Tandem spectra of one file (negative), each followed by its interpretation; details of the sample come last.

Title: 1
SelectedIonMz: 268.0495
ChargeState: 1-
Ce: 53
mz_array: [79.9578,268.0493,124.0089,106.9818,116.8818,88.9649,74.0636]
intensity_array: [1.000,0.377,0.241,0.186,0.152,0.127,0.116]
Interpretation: Likely inorganic or metal-containing ion. Confidence 0.80. RT 6.3 min.

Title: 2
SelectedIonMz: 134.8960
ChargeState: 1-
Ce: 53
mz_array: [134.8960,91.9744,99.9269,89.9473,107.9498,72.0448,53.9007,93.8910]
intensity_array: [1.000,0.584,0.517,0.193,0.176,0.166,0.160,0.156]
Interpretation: Likely inorganic or metal-containing ion. Confidence 0.65. RT 5.8 min.

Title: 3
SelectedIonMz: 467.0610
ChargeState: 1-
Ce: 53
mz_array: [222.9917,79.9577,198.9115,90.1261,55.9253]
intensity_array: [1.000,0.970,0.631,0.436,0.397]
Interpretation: Likely inorganic or metal-containing ion. A better scan would help confirm this. Confidence 0.78. RT 5.5 min.

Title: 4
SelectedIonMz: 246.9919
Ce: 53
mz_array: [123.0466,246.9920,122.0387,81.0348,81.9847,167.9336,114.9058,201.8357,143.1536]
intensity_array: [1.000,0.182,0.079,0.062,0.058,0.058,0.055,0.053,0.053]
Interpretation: Composition C8H7O7S-; not identified further. A better scan would help confirm this. RT 6.1 min.

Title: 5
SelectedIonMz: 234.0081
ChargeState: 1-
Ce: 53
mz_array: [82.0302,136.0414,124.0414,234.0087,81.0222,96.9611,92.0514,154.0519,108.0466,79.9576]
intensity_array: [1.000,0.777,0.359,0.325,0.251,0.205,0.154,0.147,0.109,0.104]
assignment: ["C4H4NO-","C7H6NO2- (loss of H2O4S)","C6H6NO2-","C7H8NO6S- precursor","C4H3NO-•","HO4S-","C6H6N-","C7H8NO3- (loss of SO3)","C6H6NO-",null]
Interpretation: Best ion formula, uncertain: C7H8NO6S-. Confidence 0.77. RT 6.1 min.

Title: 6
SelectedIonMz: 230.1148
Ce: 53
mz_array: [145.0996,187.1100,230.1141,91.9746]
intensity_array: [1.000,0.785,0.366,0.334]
assignment: ["C6H13N2O2- (loss of C3H3NO2)","C8H15N2O3- (loss of HNCO)","C9H16N3O4- precursor",null]
Interpretation: C9H16N3O4-; most likely C9H17N3O4 as [M-H]-. No structure assigned. A better scan would help confirm this. Confidence 0.71. RT 5.4 min.
Chance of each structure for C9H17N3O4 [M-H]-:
N-acetylhomocitrulline, CC(=O)NC(CCCCNC(N)=O)C(=O)O (17%)
6-acetamido-2-(carbamoylamino)hexanoic acid, CC(=O)NCCCCC(NC(N)=O)C(=O)O (3%)
other (80%)

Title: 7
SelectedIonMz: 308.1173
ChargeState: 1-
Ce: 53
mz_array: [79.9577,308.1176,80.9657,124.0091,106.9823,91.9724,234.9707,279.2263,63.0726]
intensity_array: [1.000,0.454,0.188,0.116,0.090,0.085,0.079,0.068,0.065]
assignment: [null,"C12H22NO6S- precursor","HO3S-",null,null,null,null,null,null]
Interpretation: Best ion formula, uncertain: C12H22NO6S-. Confidence 0.60. RT 6.1 min.

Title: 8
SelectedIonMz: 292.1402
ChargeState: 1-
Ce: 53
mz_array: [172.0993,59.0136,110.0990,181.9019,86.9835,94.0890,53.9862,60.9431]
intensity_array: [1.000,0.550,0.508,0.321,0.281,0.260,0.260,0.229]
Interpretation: Best ion formula, uncertain: C12H22NO7-. A better scan would help confirm this. Much of the strong signal is not assigned to this ion. RT 5.6 min.

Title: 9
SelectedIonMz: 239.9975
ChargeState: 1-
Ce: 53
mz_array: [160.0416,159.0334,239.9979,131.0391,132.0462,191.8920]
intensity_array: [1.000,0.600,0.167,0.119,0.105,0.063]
assignment: ["C9H6NO2- (loss of SO3)","C9H5NO2-•","C9H6NO5S- precursor",null,"C8H6NO-",null]
Interpretation: Best ion formula, uncertain: C9H6NO5S-. Confidence 0.81. RT 5.4 min.

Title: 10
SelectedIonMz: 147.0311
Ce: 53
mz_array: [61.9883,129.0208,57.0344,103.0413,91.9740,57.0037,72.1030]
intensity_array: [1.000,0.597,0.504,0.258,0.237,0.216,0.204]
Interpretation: Neutral losses: H2O to 129.0208, CO2 to 103.0413. RT 6.2 min.

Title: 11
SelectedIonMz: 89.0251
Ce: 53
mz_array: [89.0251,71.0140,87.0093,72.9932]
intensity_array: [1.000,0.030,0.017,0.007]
assignment: ["C3H5O3- precursor","C3H3O2- (loss of H2O)",null,"C2HO3- (loss of CH4)"]
Interpretation: C3H5O3-; most likely C3H6O3 as [M-H]-. No structure assigned. Confidence 0.84. RT 6.3 min.
Chance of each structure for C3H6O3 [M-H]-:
Lactic acid, CC(O)C(=O)O (12%)
1,1-dihydroxypropan-2-one, CC(=O)C(O)O (8%)
Dihydroxyacetone, O=C(CO)CO (6%)
prop-2-ene-1,1,2-triol, C=C(O)C(O)O (5%)
3,3-dihydroxypropanal, O=CCC(O)O (4%)
other (65%)

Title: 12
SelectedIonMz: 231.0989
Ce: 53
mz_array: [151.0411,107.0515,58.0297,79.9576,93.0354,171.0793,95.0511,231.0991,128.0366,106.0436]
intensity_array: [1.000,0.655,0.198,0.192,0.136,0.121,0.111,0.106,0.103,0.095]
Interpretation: Not annotated. The spectrum may be mixed. RT 5.7 min.

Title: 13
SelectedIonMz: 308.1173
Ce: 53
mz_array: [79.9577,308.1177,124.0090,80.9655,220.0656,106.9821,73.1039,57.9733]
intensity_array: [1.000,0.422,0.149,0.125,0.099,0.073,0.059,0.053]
assignment: [null,"C12H22NO6S- precursor",null,"HO3S-","C8H14NO4S- (loss of C4H8O2)","C2H3O3S-",null,null]
Interpretation: Best ion formula, uncertain: C12H22NO6S-. Confidence 0.60. RT 5.7 min.

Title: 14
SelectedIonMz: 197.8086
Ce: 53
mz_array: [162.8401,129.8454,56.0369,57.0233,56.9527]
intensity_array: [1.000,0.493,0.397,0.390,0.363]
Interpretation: Likely inorganic or metal-containing ion. Confidence 0.65. RT 5.5 min.

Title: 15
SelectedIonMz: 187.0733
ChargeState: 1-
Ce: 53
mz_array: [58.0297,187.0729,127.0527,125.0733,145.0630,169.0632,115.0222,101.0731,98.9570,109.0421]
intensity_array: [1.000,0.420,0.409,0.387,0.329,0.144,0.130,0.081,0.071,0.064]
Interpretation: Neutral losses: H2O to 169.0632, C2H2O to 145.0630, C2H4O2 to 127.0527. RT 5.4 min.

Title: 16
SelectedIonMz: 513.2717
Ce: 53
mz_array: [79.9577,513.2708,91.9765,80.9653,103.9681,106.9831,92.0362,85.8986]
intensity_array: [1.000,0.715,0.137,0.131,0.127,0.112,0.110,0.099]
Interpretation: C26H42NO7S-; most likely C26H43NO7S as [M-H]-. No structure assigned. Likely class: Steroids and steroid derivatives. The selected precursor is its M+1 isotope peak. Confidence 0.83. RT 5.9 min.

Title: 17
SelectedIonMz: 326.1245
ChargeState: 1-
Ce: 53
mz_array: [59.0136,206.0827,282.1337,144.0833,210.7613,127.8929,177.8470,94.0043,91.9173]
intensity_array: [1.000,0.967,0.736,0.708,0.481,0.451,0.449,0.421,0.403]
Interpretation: Best ion formula, uncertain: C15H20NO7-. A better scan would help confirm this. RT 5.7 min.

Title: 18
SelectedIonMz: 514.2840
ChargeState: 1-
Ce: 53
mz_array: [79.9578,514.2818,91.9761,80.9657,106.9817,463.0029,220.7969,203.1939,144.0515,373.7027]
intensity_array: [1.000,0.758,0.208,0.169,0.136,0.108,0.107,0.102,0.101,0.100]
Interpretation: Candidate ion formulas, none certain: C26H44NO7S-, score 0.16. RT 5.6 min.

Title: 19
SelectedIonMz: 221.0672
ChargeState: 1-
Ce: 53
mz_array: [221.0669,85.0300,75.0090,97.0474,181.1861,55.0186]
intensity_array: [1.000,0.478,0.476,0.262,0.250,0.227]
assignment: ["C8H13O7- precursor","C4H5O2-","C2H3O3-",null,null,"C3H3O-"]
Interpretation: Best ion formula, uncertain: C8H13O7-. A better scan would help confirm this. Confidence 0.77. RT 6.1 min.

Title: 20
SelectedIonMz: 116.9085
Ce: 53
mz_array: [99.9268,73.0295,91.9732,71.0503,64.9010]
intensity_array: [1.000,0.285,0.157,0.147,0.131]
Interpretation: Likely inorganic or metal-containing ion. A better scan would help confirm this. Confidence 0.78. The spectrum may be mixed. RT 5.9 min.

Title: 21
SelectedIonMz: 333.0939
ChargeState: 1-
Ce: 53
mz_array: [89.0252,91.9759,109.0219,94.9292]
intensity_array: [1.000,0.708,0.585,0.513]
assignment: ["C3H5O3-",null,null,null]
Interpretation: C12H17N2O9-; most likely C12H18N2O9 as [M-H]-. No structure assigned. A better scan would help confirm this. Confidence 0.76. RT 5.4 min.

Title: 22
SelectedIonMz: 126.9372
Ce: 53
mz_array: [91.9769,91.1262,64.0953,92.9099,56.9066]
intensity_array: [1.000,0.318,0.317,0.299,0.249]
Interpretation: Likely inorganic or metal-containing ion. Confidence 0.65. RT 6.0 min.

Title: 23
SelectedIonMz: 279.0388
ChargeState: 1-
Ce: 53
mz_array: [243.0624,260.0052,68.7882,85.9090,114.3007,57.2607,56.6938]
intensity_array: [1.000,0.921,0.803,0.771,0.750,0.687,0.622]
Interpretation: Best ion formula, uncertain: C9H12ClN2O6-. Much of the strong signal is not assigned to this ion. RT 5.4 min.

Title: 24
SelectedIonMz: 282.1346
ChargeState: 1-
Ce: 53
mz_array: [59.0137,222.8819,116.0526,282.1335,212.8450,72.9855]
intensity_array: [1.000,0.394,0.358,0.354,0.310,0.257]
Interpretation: Best ion formula, uncertain: C14H20NO5-. A better scan would help confirm this. RT 5.9 min.

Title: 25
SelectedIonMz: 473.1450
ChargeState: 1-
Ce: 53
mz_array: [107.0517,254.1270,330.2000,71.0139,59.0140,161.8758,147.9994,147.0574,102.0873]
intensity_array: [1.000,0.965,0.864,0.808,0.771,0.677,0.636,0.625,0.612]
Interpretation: Best ion formula, uncertain: C24H25O10-. A better scan would help confirm this. Much of the strong signal is not assigned to this ion. RT 6.0 min.

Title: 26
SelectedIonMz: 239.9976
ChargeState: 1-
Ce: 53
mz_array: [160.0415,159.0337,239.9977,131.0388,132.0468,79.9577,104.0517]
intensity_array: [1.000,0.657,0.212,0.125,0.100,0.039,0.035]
assignment: ["C9H6NO2- (loss of SO3)","C9H5NO2-•","C9H6NO5S- precursor","C8H5NO-•","C8H6NO-",null,null]
Interpretation: Best ion formula, uncertain: C9H6NO5S-. Confidence 0.81. RT 5.8 min.

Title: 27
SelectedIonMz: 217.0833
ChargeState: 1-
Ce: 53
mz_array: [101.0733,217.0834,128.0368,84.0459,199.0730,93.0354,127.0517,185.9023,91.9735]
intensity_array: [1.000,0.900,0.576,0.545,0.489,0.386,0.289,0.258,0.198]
assignment: ["C4H9N2O-","C8H13N2O5- precursor",null,"C4H6NO-","C8H11N2O4- (loss of H2O)","C6H5O-","C5H7N2O2- (loss of C3H6O3)",null,null]
Interpretation: Best ion formula, uncertain: C8H13N2O5-. Likely class: Carboxylic acids and derivatives. Confidence 0.60. RT 5.9 min.
Chance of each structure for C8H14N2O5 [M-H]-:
N-lactoylglutamine, CC(O)C(=O)NC(CCC(N)=O)C(=O)O (7%)
Alanine glutamate, CC(N)C(=O)NC(CCC(=O)O)C(=O)O (5%)
other (88%)

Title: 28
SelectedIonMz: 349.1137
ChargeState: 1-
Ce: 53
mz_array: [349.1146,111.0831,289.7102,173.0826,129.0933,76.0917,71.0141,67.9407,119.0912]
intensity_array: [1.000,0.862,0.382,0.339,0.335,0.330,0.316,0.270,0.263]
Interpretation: Best ion formula, uncertain: C14H21O10-. A better scan would help confirm this. RT 6.2 min.

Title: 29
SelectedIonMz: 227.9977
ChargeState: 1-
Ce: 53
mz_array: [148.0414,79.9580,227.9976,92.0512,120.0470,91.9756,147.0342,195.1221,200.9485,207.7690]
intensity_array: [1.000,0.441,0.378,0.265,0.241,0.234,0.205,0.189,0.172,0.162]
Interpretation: Neutral losses: SO3 to 148.0414. RT 5.7 min.

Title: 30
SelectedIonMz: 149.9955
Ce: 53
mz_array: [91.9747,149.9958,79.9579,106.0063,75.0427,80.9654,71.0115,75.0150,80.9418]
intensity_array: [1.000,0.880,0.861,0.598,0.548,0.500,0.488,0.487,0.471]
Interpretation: Likely inorganic or metal-containing ion. A better scan would help confirm this. Confidence 0.78. RT 5.6 min.

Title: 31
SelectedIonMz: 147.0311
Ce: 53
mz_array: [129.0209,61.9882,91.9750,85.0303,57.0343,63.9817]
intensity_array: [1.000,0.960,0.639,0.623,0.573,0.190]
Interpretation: Neutral losses: H2O to 129.0209. RT 5.5 min.

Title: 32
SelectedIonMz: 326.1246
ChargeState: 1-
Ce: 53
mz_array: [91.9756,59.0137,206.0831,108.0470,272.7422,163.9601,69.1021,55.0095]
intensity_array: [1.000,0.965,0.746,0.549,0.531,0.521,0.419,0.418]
assignment: [null,"C2H3O2-","C11H12NO3-",null,null,null,null,null]
Interpretation: Best ion formula, uncertain: C15H20NO7-. A better scan would help confirm this. Confidence 0.77. RT 6.1 min.

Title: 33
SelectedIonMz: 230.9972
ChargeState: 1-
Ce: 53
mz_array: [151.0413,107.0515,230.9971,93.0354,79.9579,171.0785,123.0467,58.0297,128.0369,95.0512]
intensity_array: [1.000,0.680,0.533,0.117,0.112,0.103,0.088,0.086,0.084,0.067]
assignment: ["C8H7O3- (loss of SO3)","C7H7O-","C8H7O6S- precursor","C6H5O-",null,null,null,null,null,"C6H7O-"]
Interpretation: C8H7O6S-; most likely C8H8O6S as [M-H]-. No structure assigned. A better scan would help confirm this. Confidence 0.73. RT 5.7 min.

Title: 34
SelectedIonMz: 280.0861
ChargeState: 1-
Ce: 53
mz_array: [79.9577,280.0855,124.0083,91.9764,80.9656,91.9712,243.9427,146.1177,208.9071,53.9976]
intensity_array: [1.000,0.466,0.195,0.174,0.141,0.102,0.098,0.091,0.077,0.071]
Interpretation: Likely calcium adduct ion: CaC12H18NO4-. Confidence 0.57. RT 6.1 min.

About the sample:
Species: Rattus norvegicus
Mass spectrometer: Thermo Q Exactive Orbitrap
Run details: health: control (group housed); time: 3 weeks treatment; material: serum; treatment: vehicle (saline); chromatography: HILIC; SeQuant ZIC-HILIC (150 x 2.1mm,5um); group: Control
Project: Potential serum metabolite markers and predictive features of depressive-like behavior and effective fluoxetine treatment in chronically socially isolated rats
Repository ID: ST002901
